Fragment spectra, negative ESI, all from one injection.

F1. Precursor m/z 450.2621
{"peaks": {"253.218": [100.00, "C16H29O2-"], "61.988": 42.43, "306.292": 18.32, "60.899": 17.70, "150.880": 16.39, "58.014": 15.66, "376.860": 15.55}}
Assignment: Best ion formula, uncertain: C21H41NO7P-. The spectrum may be mixed. It comes off at 2.3 min. CE 30.

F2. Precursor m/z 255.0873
{"peaks": {"87.009": [100.00, "C3H3O3-"], "161.107": 77.24}}
Assignment: The ion is C12H15O6-. This scan alone may not settle the call. The spectrum may be mixed. It comes off at 2.3 min. CE 30.

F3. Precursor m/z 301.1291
{"peaks": {"59.014": [100.00, "C2H3O2-"], "87.009": [18.41, "C3H3O3-"], "57.034": [17.74, "C3H5O-"], "125.128": 16.67, "208.888": 16.30}}
Assignment: Best ion formula, uncertain: C14H21O7-. The spectrum may be mixed. It comes off at 2.3 min. CE 30.

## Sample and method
Sample origin: Caenorhabditis elegans
Acquired on: Thermo Orbitrap ID-X Tribrid
Time: day 1 adult
Genotype: osm-8(dr170) mutant
Material: whole worms (day 1 adults)
Medium: NGM plates with OP50, 51 mM NaCl
Method: negative mode lipidomics, C18
Sample metadata: sample source: C.Elegans tissue
Title: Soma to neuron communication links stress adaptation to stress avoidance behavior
